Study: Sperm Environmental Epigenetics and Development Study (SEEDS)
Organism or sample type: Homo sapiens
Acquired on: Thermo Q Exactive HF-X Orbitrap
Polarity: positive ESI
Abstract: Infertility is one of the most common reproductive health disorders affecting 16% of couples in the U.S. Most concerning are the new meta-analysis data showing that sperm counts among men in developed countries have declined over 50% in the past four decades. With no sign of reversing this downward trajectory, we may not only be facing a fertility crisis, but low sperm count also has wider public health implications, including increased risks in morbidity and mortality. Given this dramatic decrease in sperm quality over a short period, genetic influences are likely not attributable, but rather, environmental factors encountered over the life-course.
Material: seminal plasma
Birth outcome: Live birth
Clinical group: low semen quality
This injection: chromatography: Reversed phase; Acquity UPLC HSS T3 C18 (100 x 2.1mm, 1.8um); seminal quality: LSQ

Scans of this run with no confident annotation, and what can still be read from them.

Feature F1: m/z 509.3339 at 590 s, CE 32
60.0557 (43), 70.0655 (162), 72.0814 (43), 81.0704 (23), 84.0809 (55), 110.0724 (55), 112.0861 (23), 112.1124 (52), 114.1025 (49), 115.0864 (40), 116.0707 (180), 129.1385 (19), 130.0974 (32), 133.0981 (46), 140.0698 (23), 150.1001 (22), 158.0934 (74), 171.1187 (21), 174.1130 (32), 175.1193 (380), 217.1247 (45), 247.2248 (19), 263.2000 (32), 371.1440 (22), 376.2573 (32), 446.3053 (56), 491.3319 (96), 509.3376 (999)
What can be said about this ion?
Low-mass fragments fit 174.1130 C8H16NO3+, 130.0974 C5H12N3O+, 116.0707 C5H10NO2+, 115.0864 C5H11N2O+, 114.1025 C5H12N3+, 112.1124 C7H14N+, 84.0809 C5H10N+, 81.0704 C6H9+, 72.0814 C4H10N+, 70.0655 C4H8N+. Ranked ion formulas (unconfirmed): C26H45N4O6+, score 0.25. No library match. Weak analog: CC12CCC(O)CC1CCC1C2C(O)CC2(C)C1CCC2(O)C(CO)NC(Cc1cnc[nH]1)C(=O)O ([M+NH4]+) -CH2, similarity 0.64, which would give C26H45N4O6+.

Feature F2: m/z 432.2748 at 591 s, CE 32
72.0811 (12, C4H10N+), 77.0907 (13), 81.0700 (14, C6H9+), 110.0718 (18), 120.0816 (28, C8H10N+), 133.0621 (23), 134.0973 (13, C9H12N+), 148.8341 (14), 164.0700 (12, C9H10NO2+), 179.1155 (12), 204.1396 (18), 207.1252 (24, C12H17NO2+•), 220.1335 (88, C13H18NO2+), 232.1330 (21, C14H18NO2+), 233.1412 (15, C14H19NO2+•), 246.1490 (25, C15H20NO2+), 260.2047 (57), 263.1574 (12), 305.2007 (37), 386.2686 (25, C24H36NO3+ (loss of CH2O2)), 414.2586 (17), 432.2754 (999, precursor)
What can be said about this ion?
Ion formula probably C25H38NO5+.

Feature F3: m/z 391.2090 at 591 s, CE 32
149.0236 (38, C8H5O3+), 373.1974 (52), 377.1929 (14, C19H30NaO6+ (loss of CH2)), 391.2089 (999, precursor)
Which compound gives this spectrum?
C20H32NaO6+; most likely C20H32O6 as [M+Na]+. No structure assigned. Class: Fatty Acyls.
Ranked candidates for C20H32O6 [M+Na]+: 20-hydroxy-PGE2 (LMFA03010014), O=C(O)CCCC=CCC1C(=O)CC(O)C1C=CC(O)CCCCCO 0.07; 19(R)-hydroxy Prostaglandin E2, CC(O)CCCC(O)C=CC1C(O)CC(=O)C1CC=CCCCC(=O)O 0.05; 15S-hydroperoxy-PGE2, CCCCCC(C=CC1C(O)CC(=O)C1CC=CCCCC(=O)O)OO 0.04; other 0.84

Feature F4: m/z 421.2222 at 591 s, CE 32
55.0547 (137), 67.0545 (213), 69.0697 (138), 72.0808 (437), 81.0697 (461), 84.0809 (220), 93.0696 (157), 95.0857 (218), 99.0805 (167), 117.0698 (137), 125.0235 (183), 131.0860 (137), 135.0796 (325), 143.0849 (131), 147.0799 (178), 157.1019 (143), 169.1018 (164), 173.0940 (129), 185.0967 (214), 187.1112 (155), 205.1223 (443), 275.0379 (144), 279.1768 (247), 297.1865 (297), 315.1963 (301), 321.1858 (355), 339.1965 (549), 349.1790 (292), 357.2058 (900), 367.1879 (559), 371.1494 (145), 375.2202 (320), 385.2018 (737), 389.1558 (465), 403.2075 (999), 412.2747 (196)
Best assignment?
Mass differences fit 2 H2O to 385.2018, CH2O2 + H2O to 357.2058. Low-mass fragments fit 169.1018 C13H13+, 157.1019 C12H13+, 131.0860 C10H11+, 125.0235 C6H5O3+, 117.0698 C9H9+, 99.0805 C6H11O+, 95.0857 C7H11+, 93.0696 C7H9+, 84.0809 C5H10N+, 81.0697 C6H9+, 72.0808 C4H10N+, 69.0697 C5H9+, 67.0545 C5H7+, 55.0547 C4H7+. No confident formula. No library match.

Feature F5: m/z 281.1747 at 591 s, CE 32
67.0546 (318, C5H7+), 79.0543 (115, C6H7+), 81.0701 (423, C6H9+), 85.0285 (108, C4H5O2+), 91.0546 (99, C7H7+), 93.0706 (148, C7H9+), 95.0859 (154, C7H11+), 105.0704 (162, C8H9+), 107.0848 (126, C8H11+), 109.0654 (106, C7H9O+), 109.1016 (104, C8H13+), 119.0857 (173, C9H11+), 121.0658 (103, C8H9O+), 123.1167 (189, C9H15+), 131.0867 (132), 133.0659 (103, C9H9O+), 133.1013 (137, C10H13+), 137.0598 (270, C8H9O2+), 147.0804 (215, C10H11O+), 147.1178 (110, C11H15+), 165.0568 (111), 169.1026 (112), 171.1185 (100), 175.1499 (112), 181.1015 (119, C14H13+), 183.1162 (188, C14H15+ (loss of C2H10O4)), 185.1295 (142), 191.1456 (117), 199.1507 (111), 201.1273 (160, C14H17O+ (loss of C2H8O3)), 203.1454 (137), 217.1618 (253), 221.1587 (116), 235.1726 (230), 245.1536 (648, C16H21O2+ (loss of 2 H2O)), 263.1656 (999)
What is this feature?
C16H25O4+; most likely C16H24O4 as [M+H]+. No structure assigned.
Ranked candidates: CC1CCCC=CC2CC(O)CC2C(O)C=CC(=O)O1 as [M+H]+ 0.30; Tetranor-PGE1, CCCCCC(O)C=CC1C(O)CC(=O)C1CCC(=O)O as [M+H-H2O]+ 0.04; other 0.66

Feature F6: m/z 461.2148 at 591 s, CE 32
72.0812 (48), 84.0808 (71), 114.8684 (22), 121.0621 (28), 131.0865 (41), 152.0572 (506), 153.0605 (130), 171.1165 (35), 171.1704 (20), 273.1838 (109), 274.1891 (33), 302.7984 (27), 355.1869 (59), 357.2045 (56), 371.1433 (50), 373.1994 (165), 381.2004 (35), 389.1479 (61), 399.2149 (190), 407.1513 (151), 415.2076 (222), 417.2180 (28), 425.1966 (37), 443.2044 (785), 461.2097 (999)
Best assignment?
Mass differences fit H2O to 443.2044. Low-mass fragments fit 84.0808 C5H10N+, 72.0812 C4H10N+. No confident formula. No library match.

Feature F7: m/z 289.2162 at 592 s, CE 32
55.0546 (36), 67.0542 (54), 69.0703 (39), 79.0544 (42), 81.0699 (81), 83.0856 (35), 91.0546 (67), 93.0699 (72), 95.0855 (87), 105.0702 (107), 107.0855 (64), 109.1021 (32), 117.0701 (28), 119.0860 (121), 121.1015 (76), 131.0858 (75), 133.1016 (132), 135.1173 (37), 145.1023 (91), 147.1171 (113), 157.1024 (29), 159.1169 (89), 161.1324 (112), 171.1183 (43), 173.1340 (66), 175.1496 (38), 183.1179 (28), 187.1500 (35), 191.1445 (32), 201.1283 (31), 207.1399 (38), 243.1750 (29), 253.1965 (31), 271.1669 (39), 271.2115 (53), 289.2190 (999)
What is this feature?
Mass differences fit 2 H2O to 253.1965, C2H6O to 243.1750. Ranked ion formulas (unconfirmed): C19H29O2+, score 0.85. If C19H29O2+: main product ions: 243.1750 C17H23O+, 201.1283 C14H17O+, 161.1324 C12H17+, 159.1169 C12H15+, 147.1171 C11H15+, 145.1023 C11H13+, 135.1173 C10H15+, 133.1016 C10H13+, 131.0858 C10H11+, 121.1015 C9H13+, 119.0860 C9H11+, 117.0701 C9H9+, 109.1021 C8H13+, 107.0855 C8H11+, 105.0702 C8H9+, 95.0855 C7H11+, 93.0699 C7H9+, 91.0546 C7H7+, 83.0856 C6H11+, 81.0699 C6H9+, 79.0544 C6H7+, 69.0703 C5H9+, 67.0542 C5H7+, 55.0546 C4H7+. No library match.

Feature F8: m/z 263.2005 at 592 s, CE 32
55.0544 (43, C4H7+), 67.0545 (97, C5H7+), 69.0700 (38), 79.0542 (60, C6H7+), 81.0701 (115, C6H9+), 91.0548 (50, C7H7+), 93.0699 (94, C7H9+), 95.0857 (86, C7H11+), 105.0699 (83, C8H9+), 107.0856 (84, C8H11+), 119.0855 (107, C9H11+), 121.1013 (209, C9H13+), 123.1165 (45, C9H15+), 129.0703 (51, C10H9+), 131.0861 (41, C10H11+), 133.0652 (186, C9H9O+), 133.1005 (85, C10H13+), 135.1169 (174, C10H15+), 143.0859 (51, C11H11+), 147.0805 (190, C10H11O+), 147.1164 (54, C11H15+), 149.1326 (53, C11H17+), 157.0660 (36), 157.1002 (36), 161.0961 (53, C11H13O+), 161.1317 (39), 175.0783 (49), 175.1461 (45), 185.1320 (62, C14H17+ (loss of C3H10O2)), 189.1634 (42, C14H21+ (loss of C3H6O2)), 199.1481 (45, C15H19+ (loss of C2H8O2)), 201.1280 (73, C14H17O+ (loss of C3H10O)), 203.1432 (104, C14H19O+ (loss of C3H8O)), 217.1588 (219, C15H21O+ (loss of C2H6O)), 245.1532 (999), 263.2013 (268, precursor)
Which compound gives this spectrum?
Ion formula probably C17H27O2+. The spectrum may be mixed.

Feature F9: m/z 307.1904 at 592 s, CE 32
67.0547 (372, C5H7+), 69.0702 (202, C5H9+), 81.0699 (555, C6H9+), 83.0862 (171, C6H11+), 85.0651 (190, C5H9O+), 91.0546 (370, C7H7+), 93.0705 (401, C7H9+), 95.0857 (525, C7H11+), 99.0807 (174, C6H11O+), 105.0703 (445, C8H9+), 107.0861 (357, C8H11+), 109.1014 (267, C8H13+), 117.0701 (226, C9H9+), 119.0858 (437, C9H11+), 121.1011 (321, C9H13+), 129.0713 (219), 131.0866 (387, C10H11+), 133.1016 (364, C10H13+), 135.0804 (165, C9H11O+), 135.1175 (310, C10H15+), 145.1020 (352, C11H13+), 147.0806 (313, C10H11O+), 147.1167 (271, C11H15+), 159.1183 (242), 161.1319 (230, C12H17+), 173.0989 (185), 173.1319 (284, C13H17+), 187.1123 (183, C13H15O+), 193.0866 (208, C11H13O3+), 195.0653 (356, C10H11O4+), 220.8757 (181), 243.1771 (316), 247.1701 (288, C16H23O2+ (loss of C2H4O2)), 261.1858 (304, C17H25O2+ (loss of CH2O2)), 271.1701 (455, C18H23O2+ (loss of 2 H2O)), 289.2235 (999)
What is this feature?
The ion is C18H27O4+.

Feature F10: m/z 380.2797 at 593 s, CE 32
71.0859 (6, C5H11+), 95.0617 (9), 95.0771 (6), 99.0803 (6, C6H11O+), 138.0911 (6, C8H12NO+), 152.1078 (12, C9H14NO+), 153.1150 (11), 248.1638 (7), 266.1751 (26, C15H24NO3+), 280.1961 (28), 362.2699 (27, C22H36NO3+ (loss of H2O)), 380.2799 (999, precursor)
Annotation?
Ion formula probably C22H38NO4+.
Ranked candidates for C22H37NO4 [M+H]+: CN=C(CC(C)C)C1=C(O)C(O)(C(=O)CCC(C)C)C(CCC(C)C)C1=O 0.19; other 0.81

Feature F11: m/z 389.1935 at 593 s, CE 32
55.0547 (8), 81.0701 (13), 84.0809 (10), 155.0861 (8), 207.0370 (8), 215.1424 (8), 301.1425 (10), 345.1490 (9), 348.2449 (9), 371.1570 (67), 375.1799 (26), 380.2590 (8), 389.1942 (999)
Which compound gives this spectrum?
Low-mass fragments fit 155.0861 C12H11+, 84.0809 C5H10N+, 81.0701 C6H9+, 55.0547 C4H7+. No confident formula. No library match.

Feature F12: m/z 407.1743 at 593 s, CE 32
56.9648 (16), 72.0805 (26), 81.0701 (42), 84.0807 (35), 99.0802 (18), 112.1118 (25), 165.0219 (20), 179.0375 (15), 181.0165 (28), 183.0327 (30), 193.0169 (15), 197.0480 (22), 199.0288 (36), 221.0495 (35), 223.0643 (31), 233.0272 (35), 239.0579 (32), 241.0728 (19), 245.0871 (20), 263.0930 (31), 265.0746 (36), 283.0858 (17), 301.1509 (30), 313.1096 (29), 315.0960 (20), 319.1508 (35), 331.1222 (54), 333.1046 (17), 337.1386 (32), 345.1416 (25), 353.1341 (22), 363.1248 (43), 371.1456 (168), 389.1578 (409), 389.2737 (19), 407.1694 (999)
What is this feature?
Low-mass fragments fit 112.1118 C7H14N+, 84.0807 C5H10N+, 81.0701 C6H9+, 72.0805 C4H10N+. No confident formula. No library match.

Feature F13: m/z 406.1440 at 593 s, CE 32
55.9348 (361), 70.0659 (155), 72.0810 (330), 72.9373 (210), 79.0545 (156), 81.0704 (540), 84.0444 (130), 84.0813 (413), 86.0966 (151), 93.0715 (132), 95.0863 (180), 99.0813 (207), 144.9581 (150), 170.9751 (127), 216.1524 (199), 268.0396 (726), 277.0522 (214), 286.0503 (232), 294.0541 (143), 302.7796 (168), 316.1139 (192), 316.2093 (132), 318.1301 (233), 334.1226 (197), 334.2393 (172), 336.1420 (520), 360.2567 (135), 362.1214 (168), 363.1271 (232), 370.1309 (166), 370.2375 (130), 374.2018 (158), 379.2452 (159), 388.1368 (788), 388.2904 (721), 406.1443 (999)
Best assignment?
Likely iron adduct ion: FeC17H33NO4Cl+. A better scan would help confirm this.

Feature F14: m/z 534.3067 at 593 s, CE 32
72.0809 (15, C4H10N+), 81.0698 (14, C6H9+), 84.0813 (22, C5H10N+), 86.0966 (22, C5H12N+), 110.0716 (28), 270.1528 (10), 308.8041 (9), 372.2176 (27, C22H30NO4+), 418.2234 (49, C23H32NO6+), 452.2791 (13, C28H38NO4+ (loss of CH6O4)), 470.2921 (21, C28H40NO5+ (loss of CH2O2 + H2O)), 488.3002 (30, C28H42NO6+ (loss of CH2O2)), 498.2856 (23, C29H40NO6+ (loss of 2 H2O)), 516.2916 (59), 534.3074 (999, precursor)
Annotation?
Ion formula probably C29H44NO8+. Another ion of the same compound would help confirm this.

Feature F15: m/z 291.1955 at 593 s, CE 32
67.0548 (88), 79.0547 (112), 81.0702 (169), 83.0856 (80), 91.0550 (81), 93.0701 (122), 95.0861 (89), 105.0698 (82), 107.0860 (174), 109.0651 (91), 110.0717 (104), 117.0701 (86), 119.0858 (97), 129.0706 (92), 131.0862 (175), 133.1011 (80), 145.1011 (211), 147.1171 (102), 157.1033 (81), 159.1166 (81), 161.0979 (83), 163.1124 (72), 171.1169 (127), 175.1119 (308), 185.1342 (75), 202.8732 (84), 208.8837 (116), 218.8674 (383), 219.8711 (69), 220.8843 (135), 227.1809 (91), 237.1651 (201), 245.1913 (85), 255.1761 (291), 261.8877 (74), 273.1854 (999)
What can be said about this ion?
Mass differences fit H2O to 273.1854, 3 H2O to 237.1651. Low-mass fragments fit 171.1169 C13H15+, 163.1124 C11H15O+, 159.1166 C12H15+, 147.1171 C11H15+, 145.1011 C11H13+, 133.1011 C10H13+, 131.0862 C10H11+, 129.0706 C10H9+, 119.0858 C9H11+, 117.0701 C9H9+, 109.0651 C7H9O+, 107.0860 C8H11+, 105.0698 C8H9+, 95.0861 C7H11+, 93.0701 C7H9+, 83.0856 C6H11+, 81.0702 C6H9+, 79.0547 C6H7+, 67.0548 C5H7+. No confident formula. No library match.

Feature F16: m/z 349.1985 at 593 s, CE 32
59.0219 (8), 81.0698 (14, C6H9+), 84.0812 (12), 85.0654 (8, C5H9O+), 95.0848 (11, C7H11+), 99.0807 (15, C6H11O+), 100.8816 (7), 107.0493 (14, C7H7O+), 129.0693 (8, C10H9+), 143.0855 (10, C11H11+), 157.1017 (9, C12H13+), 159.1175 (10, C12H15+), 173.0973 (10, C12H13O+), 185.0953 (8, C13H13O+), 187.1120 (8, C13H15O+), 219.1391 (9, C14H19O2+), 299.2027 (20), 302.7843 (12), 313.1785 (23), 317.2108 (24), 331.1886 (141, C18H28NaO4+ (loss of H2O)), 335.0969 (11), 349.1969 (999, precursor)
Identity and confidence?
C18H30NaO5+; most likely C18H30O5 as [M+Na]+. No structure assigned.
Ranked candidates for C18H30O5 [M+Na]+: 2,3-Dinor-PGE1, CCCCCC(O)C=CC1C(O)CC(=O)C1CCCCC(=O)O 0.07; 16-E1c-PhytoP, CCC(O)C=CC1C(O)CC(=O)C1CCCCCCCC(=O)O 0.05; other 0.88
